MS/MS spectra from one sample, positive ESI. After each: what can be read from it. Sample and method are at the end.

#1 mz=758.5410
57.071	13	C4H9+
74.097	79
75.100	11
89.060	17
107.086	32	C8H11+
108.089	13
125.096	100	C8H13O+
126.100	39
137.096	11	C9H13O+
149.096	40	C10H13O+
150.100	12
262.188	11
279.195	18	C17H27O3+
280.199	16
303.336	13
462.331	13
463.332	17
619.407	11	C32H59O11+
What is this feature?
Best ion formula, uncertain: C41H76NO11+. Eluted at 654 s.

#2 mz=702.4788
107.086	30	C8H11+
123.081	9	C8H11O+
125.096	100	C8H13O+
126.100	23
149.096	42	C10H13O+
150.100	14
167.107	10	C10H15O2+
261.185	19	C17H25O2+
262.188	13
279.196	17	C17H27O3+
280.200	14
320.228	12
404.287	9
422.297	9
444.323	14
462.329	31
600.396	9
618.408	18
Identity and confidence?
Tentatively CCC1(C2OC(C3OC(O)(CO)C(C)CC3C)CC2C)CCC(C2(C)CCC3(CC(O)C(C)C(C(C)C(OC)C(C)C(=O)OC)O3)O2)O1 or a related isomer (C37H64O11, [M+NH4]+). Likely class: Fatty Acyls. Eluted at 654 s.
Structure candidates for C37H64O11 [M+NH4]+, most likely first: CCC1(C2OC(C3OC(O)(CO)C(C)CC3C)CC2C)CCC(C2(C)CCC3(CC(O)C(C)C(C(C)C(OC)C(C)C(=O)OC)O3)O2)O1 0.17; CCC1(C2CCC(CC)(C3OC(C4OC(O)(CO)C(C)CC4C)CC3C)O2)CCC2(CC(O)C(C)C(C(C)C(OC)C(C)C(=O)O)O2)O1 0.07; CCC1(C2OC(C3OC(CO)(OC)C(C)CC3C)CC2C)CCC(C2(C)CCC3(CC(O)C(C)C(C(C)C(OC)C(C)C(=O)O)O3)O2)O1 0.06; Kijimicin, CCC(O)C1(C)CC(C)C(O)(C2CC(C)C(C3(C)CCC(C4CCC5(O4)OC(C(C)C(OC)C(C)C(=O)O)C(C)C(OC)C5C)O3)O2)O1 0.05; CCC1(C2OC(C3OC(O)(CO)C(C)CC3C)CC2C)CCC(C2(C)CCC3(CC(O)C(C)C(C(C)C(CCCC(=O)O)OC)O3)O2)O1 0.04; none of these 0.61

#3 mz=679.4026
216.895	2
429.261	3	C24H38NaO5+
447.271	20	C24H40NaO6+
465.282	19	C24H42NaO7+
487.302	8	C27H44NaO6+
567.366	5
585.377	5	C33H54NaO7+ (loss of C2H6O4)
643.388	4
661.392	50	C35H58NaO10+ (loss of H2O)
679.403	100	C35H60NaO11+ (precursor)
Annotation?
Tentatively Monensin B, COC(C(C)C(=O)O)C(C)C1OC2(CCC(C)(C3CCC(C)(C4OC(C5OC(O)(CO)C(C)CC5C)CC4C)O3)O2)CC(O)C1C or a related isomer (C35H60O11, [M+Na]+). Eluted at 656 s.
Structure candidates for C35H60O11 [M+Na]+, most likely first: Monensin B, COC(C(C)C(=O)O)C(C)C1OC2(CCC(C)(C3CCC(C)(C4OC(C5OC(O)(CO)C(C)CC5C)CC4C)O3)O2)CC(O)C1C 0.43; none of these 0.57

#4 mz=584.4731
57.071	24	C4H9+
71.086	24	C5H11+
73.065	6	C4H9O+
74.097	7
85.102	14	C6H13+
89.060	100	C4H9O2+
133.086	36	C6H13O3+
177.112	7	C8H17O4+
Identity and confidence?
Tentatively CCCCCCCCCCCCCCOCCOCCOCCOCCOCCOCCOCCOCCO or a related isomer (C30H62O9, [M+NH4]+). Likely class: Organooxygen compounds. Eluted at 656 s.
Structure candidates for C30H62O9 [M+NH4]+, most likely first: CCCCCCCCCCCCCCOCCOCCOCCOCCOCCOCCOCCOCCO 0.61; none of these 0.39

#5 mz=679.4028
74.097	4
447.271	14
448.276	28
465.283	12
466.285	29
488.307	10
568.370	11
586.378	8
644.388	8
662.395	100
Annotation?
Ion formula C35H60NaO11+; adduct and structure open. This scan alone may not settle the call. Eluted at 657 s.

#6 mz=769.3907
74.097	55	C4H12N+
93.070	15	C7H9+
95.049	16	C6H7O+
95.086	56	C7H11+
107.086	44	C8H11+
109.065	29	C7H9O+
109.102	16	C8H13+
111.081	22	C7H11O+
123.081	58	C8H11O+
135.081	20	C9H11O+
145.101	15	C11H13+
151.075	100	C9H11O2+
161.096	16	C11H13O+
163.112	35	C11H15O+
179.107	30	C11H15O2+
191.107	14	C12H15O2+
272.055	41	C14H10NO5+
394.127	16	C19H22O9+•
Best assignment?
Tentatively CCCNCc1c2c(O)c3c(O)c(C)c4c(c3c1O)C(=O)C(C)(OC=CC(OC)C(C)C(OC(C)=O)C(C)C(O)C(C)C(O)C(C)C=CC=C(C)C(=O)N2)O4 or a related isomer (C41H56N2O12, [M+H]+). Eluted at 658 s.
Structure candidates for C41H56N2O12 [M+H]+, most likely first: CCN(CC)C(=O)COc1cc2c(O)c3c(O)c(C)c4c(c13)C(=O)C(C)(OC=CC(OC)C(C)C(O)C(C)C(O)C(C)C(O)C(C)C=CC=C(C)C(=O)N2)O4 0.29; CCCNCc1c2c(O)c3c(O)c(C)c4c(c3c1O)C(=O)C(C)(OC=CC(OC)C(C)C(OC(C)=O)C(C)C(O)C(C)C(O)C(C)C=CC=C(C)C(=O)N2)O4 0.07; none of these 0.64

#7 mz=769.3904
57.071	14	C4H9+
74.097	100	C4H12N+
95.050	11	C6H7O+
95.086	27	C7H11+
107.086	27	C8H11+
109.065	15	C7H9O+
111.081	13	C7H11O+
123.081	33	C8H11O+
135.081	12	C9H11O+
151.075	48	C9H11O2+
152.079	12
153.091	10	C9H13O2+
163.111	17	C11H15O+
179.107	17	C11H15O2+
272.055	13	C14H10NO5+
273.063	48	C14H11NO5+•
303.327	11
395.136	15	C22H21NO6+•
Identity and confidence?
Tentatively CCCNCc1c2c(O)c3c(O)c(C)c4c(c3c1O)C(=O)C(C)(OC=CC(OC)C(C)C(OC(C)=O)C(C)C(O)C(C)C(O)C(C)C=CC=C(C)C(=O)N2)O4 or a related isomer (C41H56N2O12, [M+H]+). Eluted at 659 s.
Structure candidates for C41H56N2O12 [M+H]+, most likely first: CCN(CC)C(=O)COc1cc2c(O)c3c(O)c(C)c4c(c13)C(=O)C(C)(OC=CC(OC)C(C)C(O)C(C)C(O)C(C)C(O)C(C)C=CC=C(C)C(=O)N2)O4 0.29; CCCNCc1c2c(O)c3c(O)c(C)c4c(c3c1O)C(=O)C(C)(OC=CC(OC)C(C)C(OC(C)=O)C(C)C(O)C(C)C(O)C(C)C=CC=C(C)C(=O)N2)O4 0.07; none of these 0.64

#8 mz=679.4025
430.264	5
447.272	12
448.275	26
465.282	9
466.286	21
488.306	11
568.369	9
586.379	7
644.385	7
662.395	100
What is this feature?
Ion formula C35H60NaO11+; adduct and structure open. This scan alone may not settle the call. Eluted at 662 s.

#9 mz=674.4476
107.086	33	C8H11+
109.065	6	C7H9O+
109.102	9	C8H13+
111.081	8	C7H11O+
121.065	6	C8H9O+
121.101	6	C9H13+
123.081	12	C8H11O+
125.096	100	C8H13O+
149.096	49	C10H13O+
167.107	14	C10H15O2+
247.169	20	C16H23O2+
265.180	25	C16H25O3+
305.211	12	C19H29O3+
389.268	9
407.279	14	C24H39O5+
429.301	11
447.311	23
603.389	8	C35H55O8+ (loss of H9NO3)
Annotation?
Tentatively Monensin B, COC(C(C)C(=O)O)C(C)C1OC2(CCC(C)(C3CCC(C)(C4OC(C5OC(O)(CO)C(C)CC5C)CC4C)O3)O2)CC(O)C1C or a related isomer (C35H60O11, [M+NH4]+). Likely class: Fatty Acyls. Eluted at 663 s.
Structure candidates for C35H60O11 [M+NH4]+, most likely first: Monensin B, COC(C(C)C(=O)O)C(C)C1OC2(CCC(C)(C3CCC(C)(C4OC(C5OC(O)(CO)C(C)CC5C)CC4C)O3)O2)CC(O)C1C 0.42; CCC1(C2OC(C3OC(O)(CO)C(C)CC3C)CC2C)CCC(C2(C)CCC3(CC(O)C(C)C(C(C)C(O)C(C)C(=O)O)O3)O2)O1 0.05; none of these 0.53

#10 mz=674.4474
107.086	29	C8H11+
123.081	11	C8H11O+
125.096	100	C8H13O+
126.100	30
149.096	43	C10H13O+
150.100	18
167.107	13	C10H15O2+
247.169	15	C16H23O2+
248.172	13
265.180	20	C16H25O3+
266.183	17
305.211	9	C19H29O3+
306.214	10
390.272	11
408.283	15
430.303	12
448.314	31
604.394	15
Identity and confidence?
Tentatively Monensin B, COC(C(C)C(=O)O)C(C)C1OC2(CCC(C)(C3CCC(C)(C4OC(C5OC(O)(CO)C(C)CC5C)CC4C)O3)O2)CC(O)C1C or a related isomer (C35H60O11, [M+NH4]+). Eluted at 665 s.
Structure candidates for C35H60O11 [M+NH4]+, most likely first: Monensin B, COC(C(C)C(=O)O)C(C)C1OC2(CCC(C)(C3CCC(C)(C4OC(C5OC(O)(CO)C(C)CC5C)CC4C)O3)O2)CC(O)C1C 0.32; CCC1(C2OC(C3OC(O)(CO)C(C)CC3C)CC2C)CCC(C2(C)CCC3(CC(O)C(C)C(C(C)C(O)C(C)C(=O)O)O3)O2)O1 0.04; none of these 0.64

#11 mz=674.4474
107.086	31	C8H11+
123.080	11	C8H11O+
125.096	100	C8H13O+
126.100	41
149.096	45	C10H13O+
150.099	22
167.107	13	C10H15O2+
247.169	12	C16H23O2+
248.172	12
265.180	19	C16H25O3+
266.183	17
305.211	9	C19H29O3+
408.282	10
409.286	15
431.306	13
448.315	17
449.316	32
605.395	18
Annotation?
Tentatively Monensin B, COC(C(C)C(=O)O)C(C)C1OC2(CCC(C)(C3CCC(C)(C4OC(C5OC(O)(CO)C(C)CC5C)CC4C)O3)O2)CC(O)C1C or a related isomer (C35H60O11, [M+NH4]+). Likely class: Fatty Acyls. Eluted at 665 s.
Structure candidates for C35H60O11 [M+NH4]+, most likely first: Monensin B, COC(C(C)C(=O)O)C(C)C1OC2(CCC(C)(C3CCC(C)(C4OC(C5OC(O)(CO)C(C)CC5C)CC4C)O3)O2)CC(O)C1C 0.32; CCC1(C2OC(C3OC(O)(CO)C(C)CC3C)CC2C)CCC(C2(C)CCC3(CC(O)C(C)C(C(C)C(O)C(C)C(=O)O)O3)O2)O1 0.04; none of these 0.64

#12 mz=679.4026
429.260	3	C24H38NaO5+
447.271	19	C24H40NaO6+
465.282	16	C24H42NaO7+
469.290	2
487.303	6	C27H44NaO6+
567.364	5
585.376	3	C33H54NaO7+ (loss of C2H6O4)
643.382	3
661.392	44	C35H58NaO10+ (loss of H2O)
679.402	100	C35H60NaO11+ (precursor)
Identity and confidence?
Tentatively Monensin B, COC(C(C)C(=O)O)C(C)C1OC2(CCC(C)(C3CCC(C)(C4OC(C5OC(O)(CO)C(C)CC5C)CC4C)O3)O2)CC(O)C1C or a related isomer (C35H60O11, [M+Na]+). Likely class: Fatty Acyls. Eluted at 667 s.
Structure candidates for C35H60O11 [M+Na]+, most likely first: Monensin B, COC(C(C)C(=O)O)C(C)C1OC2(CCC(C)(C3CCC(C)(C4OC(C5OC(O)(CO)C(C)CC5C)CC4C)O3)O2)CC(O)C1C 0.43; none of these 0.57

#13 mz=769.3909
57.070	10	C4H9+
74.097	100	C4H12N+
75.100	12
76.076	12	C3H10NO+
93.070	13	C7H9+
95.049	13	C6H7O+
95.086	33	C7H11+
107.086	30	C8H11+
109.065	16	C7H9O+
109.101	19	C8H13+
111.081	13	C7H11O+
123.081	34	C8H11O+
135.080	15	C9H11O+
151.076	52	C9H11O2+
163.112	18	C11H15O+
179.107	25	C11H15O2+
273.063	40	C14H11NO5+•
274.069	30	C11H14O8+•
Identity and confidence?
Tentatively CCCNCc1c2c(O)c3c(O)c(C)c4c(c3c1O)C(=O)C(C)(OC=CC(OC)C(C)C(OC(C)=O)C(C)C(O)C(C)C(O)C(C)C=CC=C(C)C(=O)N2)O4 or a related isomer (C41H56N2O12, [M+H]+). Eluted at 668 s.
Structure candidates for C41H56N2O12 [M+H]+, most likely first: CCN(CC)C(=O)COc1cc2c(O)c3c(O)c(C)c4c(c13)C(=O)C(C)(OC=CC(OC)C(C)C(O)C(C)C(O)C(C)C(O)C(C)C=CC=C(C)C(=O)N2)O4 0.29; CCCNCc1c2c(O)c3c(O)c(C)c4c(c3c1O)C(=O)C(C)(OC=CC(OC)C(C)C(OC(C)=O)C(C)C(O)C(C)C(O)C(C)C=CC=C(C)C(=O)N2)O4 0.07; none of these 0.64

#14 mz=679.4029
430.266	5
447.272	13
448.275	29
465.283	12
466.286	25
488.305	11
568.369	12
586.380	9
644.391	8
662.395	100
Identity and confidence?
Ion formula C35H60NaO11+; adduct and structure open. This scan alone may not settle the call. Eluted at 668 s.

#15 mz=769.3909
74.097	64	C4H12N+
93.070	17	C7H9+
95.050	17	C6H7O+
95.086	61	C7H11+
107.086	42	C8H11+
109.065	26	C7H9O+
109.101	16	C8H13+
111.081	24	C7H11O+
123.081	65	C8H11O+
135.081	24	C9H11O+
137.096	16	C9H13O+
145.101	15	C11H13+
151.075	100	C9H11O2+
161.096	16	C11H13O+
163.112	32	C11H15O+
179.107	33	C11H15O2+
191.107	16	C12H15O2+
272.055	37	C14H10NO5+
Identity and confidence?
Tentatively CCCNCc1c2c(O)c3c(O)c(C)c4c(c3c1O)C(=O)C(C)(OC=CC(OC)C(C)C(OC(C)=O)C(C)C(O)C(C)C(O)C(C)C=CC=C(C)C(=O)N2)O4 or a related isomer (C41H56N2O12, [M+H]+). Eluted at 669 s.
Structure candidates for C41H56N2O12 [M+H]+, most likely first: CCN(CC)C(=O)COc1cc2c(O)c3c(O)c(C)c4c(c13)C(=O)C(C)(OC=CC(OC)C(C)C(O)C(C)C(O)C(C)C(O)C(C)C=CC=C(C)C(=O)N2)O4 0.29; CCCNCc1c2c(O)c3c(O)c(C)c4c(c3c1O)C(=O)C(C)(OC=CC(OC)C(C)C(OC(C)=O)C(C)C(O)C(C)C(O)C(C)C=CC=C(C)C(=O)N2)O4 0.07; none of these 0.64

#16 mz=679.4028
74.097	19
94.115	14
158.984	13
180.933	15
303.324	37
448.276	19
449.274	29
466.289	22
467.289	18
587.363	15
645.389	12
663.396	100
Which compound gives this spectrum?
Ion formula C35H60NaO11+; adduct and structure open. This scan alone may not settle the call. Much of the strong signal is not assigned to this ion. Eluted at 670 s.

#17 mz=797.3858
57.071	13	C4H9+
74.097	100	C4H12N+
95.086	9	C7H11+
109.065	7	C7H9O+
117.082	6
147.166	6
197.054	5
269.929	6
300.050	21	C15H10NO6+
324.230	6
361.096	5
376.119	20	C22H18NO5+
394.127	12	C19H22O9+•
404.114	59	C23H18NO6+
422.126	11	C26H18N2O4+•
489.190	5	C29H29O7+
641.781	5
Annotation?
Likely formula C42H56N2O13 ([M+H]+, ion C42H57N2O13+). This scan alone may not settle the call. Eluted at 671 s.

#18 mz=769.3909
57.071	11	C4H9+
74.097	100	C4H12N+
93.070	11	C7H9+
95.050	12	C6H7O+
95.086	28	C7H11+
107.086	25	C8H11+
109.065	14	C7H9O+
109.102	9	C8H13+
111.081	12	C7H11O+
123.081	32	C8H11O+
135.080	15	C9H11O+
151.075	49	C9H11O2+
163.112	16	C11H15O+
179.107	16	C11H15O2+
272.055	15	C14H10NO5+
273.063	50	C14H11NO5+•
274.071	9	C14H12NO5+
395.136	12	C22H21NO6+•
Annotation?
Tentatively CCCNCc1c2c(O)c3c(O)c(C)c4c(c3c1O)C(=O)C(C)(OC=CC(OC)C(C)C(OC(C)=O)C(C)C(O)C(C)C(O)C(C)C=CC=C(C)C(=O)N2)O4 or a related isomer (C41H56N2O12, [M+H]+). Eluted at 671 s.
Structure candidates for C41H56N2O12 [M+H]+, most likely first: CCN(CC)C(=O)COc1cc2c(O)c3c(O)c(C)c4c(c13)C(=O)C(C)(OC=CC(OC)C(C)C(O)C(C)C(O)C(C)C(O)C(C)C=CC=C(C)C(=O)N2)O4 0.29; CCCNCc1c2c(O)c3c(O)c(C)c4c(c3c1O)C(=O)C(C)(OC=CC(OC)C(C)C(OC(C)=O)C(C)C(O)C(C)C(O)C(C)C=CC=C(C)C(=O)N2)O4 0.07; none of these 0.64

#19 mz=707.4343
303.337	3
336.714	3
443.279	5
461.284	8
501.313	4
507.294	4
675.407	40	C36H60NaO10+ (loss of CH4O)
689.425	13	C37H62NaO10+ (loss of H2O)
707.433	100	C37H64NaO11+ (precursor)
Best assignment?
Likely formula C37H64O11 ([M+Na]+, ion C37H64NaO11+). Likely class: Fatty Acyls. Eluted at 672 s.
Structure candidates for C37H64O11 [M+Na]+, most likely first: CCC1(C2OC(C3OC(O)(CO)C(C)CC3C)CC2C)CCC(C2(C)CCC3(CC(O)C(C)C(C(C)C(OC)C(C)C(=O)OC)O3)O2)O1 0.25; CCC(C(=O)O)C(OC)C(C)C1OC2(CCC(C)(C3CCC(CC)(C4OC(C5OC(O)(CO)C(C)CC5C)CC4C)O3)O2)CC(O)C1C 0.11; CCC1(C2OC(C3OC(CO)(OC)C(C)CC3C)CC2C)CCC(C2(C)CCC3(CC(O)C(C)C(C(C)C(OC)C(C)C(=O)O)O3)O2)O1 0.05; Kijimicin, CCC(O)C1(C)CC(C)C(O)(C2CC(C)C(C3(C)CCC(C4CCC5(O4)OC(C(C)C(OC)C(C)C(=O)O)C(C)C(OC)C5C)O3)O2)O1 0.05; CCC1(C2OC(C3OC(O)(CO)C(C)CC3C)CC2C)CCC(C2(C)CCC3(CC(O)C(C)C(C(C)C(CCCC(=O)O)OC)O3)O2)O1 0.03; none of these 0.51

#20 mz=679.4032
74.097	2
303.326	3
429.262	3	C24H38NaO5+
447.272	20	C24H40NaO6+
465.283	20	C24H42NaO7+
469.291	3
487.303	8	C27H44NaO6+
567.366	5
585.376	4	C33H54NaO7+ (loss of C2H6O4)
603.385	2	C33H56NaO8+ (loss of C2H4O3)
643.380	4
661.391	47	C35H58NaO10+ (loss of H2O)
679.403	100	C35H60NaO11+ (precursor)
Identity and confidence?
Tentatively Monensin B, COC(C(C)C(=O)O)C(C)C1OC2(CCC(C)(C3CCC(C)(C4OC(C5OC(O)(CO)C(C)CC5C)CC4C)O3)O2)CC(O)C1C or a related isomer (C35H60O11, [M+Na]+). Likely class: Fatty Acyls. Eluted at 673 s.
Structure candidates for C35H60O11 [M+Na]+, most likely first: Monensin B, COC(C(C)C(=O)O)C(C)C1OC2(CCC(C)(C3CCC(C)(C4OC(C5OC(O)(CO)C(C)CC5C)CC4C)O3)O2)CC(O)C1C 0.43; none of these 0.57

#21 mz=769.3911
57.071	15	C4H9+
74.097	100	C4H12N+
76.076	12	C3H10NO+
93.070	13	C7H9+
95.086	32	C7H11+
107.086	27	C8H11+
109.065	18	C7H9O+
109.101	13	C8H13+
123.081	37	C8H11O+
135.081	13	C9H11O+
137.096	12	C9H13O+
151.075	47	C9H11O2+
152.079	14
161.096	12	C11H13O+
163.112	16	C11H15O+
179.107	16	C11H15O2+
273.063	34	C14H11NO5+•
274.068	21	C11H14O8+•
Which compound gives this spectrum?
Tentatively CCCNCc1c2c(O)c3c(O)c(C)c4c(c3c1O)C(=O)C(C)(OC=CC(OC)C(C)C(OC(C)=O)C(C)C(O)C(C)C(O)C(C)C=CC=C(C)C(=O)N2)O4 or a related isomer (C41H56N2O12, [M+H]+). Eluted at 673 s.
Structure candidates for C41H56N2O12 [M+H]+, most likely first: CCN(CC)C(=O)COc1cc2c(O)c3c(O)c(C)c4c(c13)C(=O)C(C)(OC=CC(OC)C(C)C(O)C(C)C(O)C(C)C(O)C(C)C=CC=C(C)C(=O)N2)O4 0.29; CCCNCc1c2c(O)c3c(O)c(C)c4c(c3c1O)C(=O)C(C)(OC=CC(OC)C(C)C(OC(C)=O)C(C)C(O)C(C)C(O)C(C)C=CC=C(C)C(=O)N2)O4 0.07; none of these 0.64

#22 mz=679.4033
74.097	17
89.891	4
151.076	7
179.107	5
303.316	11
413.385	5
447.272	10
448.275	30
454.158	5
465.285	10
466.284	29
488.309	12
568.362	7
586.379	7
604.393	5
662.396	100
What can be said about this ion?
Ion formula C35H60NaO11+; adduct and structure open. This scan alone may not settle the call. Eluted at 674 s.

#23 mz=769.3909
74.097	62	C4H12N+
93.070	18	C7H9+
95.086	59	C7H11+
107.086	41	C8H11+
109.065	29	C7H9O+
109.102	14	C8H13+
111.081	24	C7H11O+
123.081	59	C8H11O+
135.081	22	C9H11O+
137.096	13	C9H13O+
145.101	14	C11H13+
151.075	100	C9H11O2+
161.096	16	C11H13O+
163.112	33	C11H15O+
179.107	28	C11H15O2+
191.106	14	C12H15O2+
272.055	32	C14H10NO5+
394.128	15	C22H20NO6+
What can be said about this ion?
Tentatively CCCNCc1c2c(O)c3c(O)c(C)c4c(c3c1O)C(=O)C(C)(OC=CC(OC)C(C)C(OC(C)=O)C(C)C(O)C(C)C(O)C(C)C=CC=C(C)C(=O)N2)O4 or a related isomer (C41H56N2O12, [M+H]+). Eluted at 675 s.
Structure candidates for C41H56N2O12 [M+H]+, most likely first: CCN(CC)C(=O)COc1cc2c(O)c3c(O)c(C)c4c(c13)C(=O)C(C)(OC=CC(OC)C(C)C(O)C(C)C(O)C(C)C(O)C(C)C=CC=C(C)C(=O)N2)O4 0.29; CCCNCc1c2c(O)c3c(O)c(C)c4c(c3c1O)C(=O)C(C)(OC=CC(OC)C(C)C(OC(C)=O)C(C)C(O)C(C)C(O)C(C)C=CC=C(C)C(=O)N2)O4 0.07; none of these 0.64

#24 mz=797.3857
57.071	12	C4H9+
74.097	100	C4H12N+
93.070	7	C7H9+
95.049	9	C6H7O+
95.086	14	C7H11+
103.087	8	C4H11N2O+
107.086	18	C8H11+
109.065	7	C7H9O+
111.081	9	C7H11O+
123.081	24	C8H11O+
147.116	8	C11H15+
151.076	21	C9H11O2+
161.095	8
163.112	15	C11H15O+
179.107	10	C11H15O2+
303.325	8
340.079	11	C15H16O9+•
406.128	24	C23H20NO6+
Annotation?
Tentatively CCN(C)C(=O)COc1cc2c(O)c3c(O)c(C)c4c(c13)C(=O)C(C)(OC=CC(OC)C(C)C(OC(C)=O)C(C)C(O)C(C)C(O)C(C)C=CC=C(C)C(=O)N2)O4 or a related isomer (C42H56N2O13, [M+H]+). Eluted at 675 s.

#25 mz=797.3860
57.071	13	C4H9+
74.097	100	C4H12N+
85.991	5
93.071	6	C7H9+
95.086	11	C7H11+
107.086	6	C8H11+
109.065	5	C7H9O+
123.081	6	C8H11O+
300.050	15	C15H10NO6+
303.328	12
361.097	8
376.120	26	C25H16N2O2+•
378.101	5
393.124	7	C25H17N2O3+
394.128	10
404.113	53	C23H18NO6+
422.124	14	C23H20NO7+
514.773	5
What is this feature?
Likely formula C42H56N2O13 ([M+H]+, ion C42H57N2O13+). This scan alone may not settle the call. Eluted at 676 s.

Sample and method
MS platform: Q Exactive HF
Preparation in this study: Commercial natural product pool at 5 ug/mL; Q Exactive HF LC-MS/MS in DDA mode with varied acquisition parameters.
Dose: 5 ug/mL
Material: commercial natural products pool
Method: DDA, isotope exclusion off
Study: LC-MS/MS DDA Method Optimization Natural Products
Tags: Natural compounds, Parameters, DDA
Accession: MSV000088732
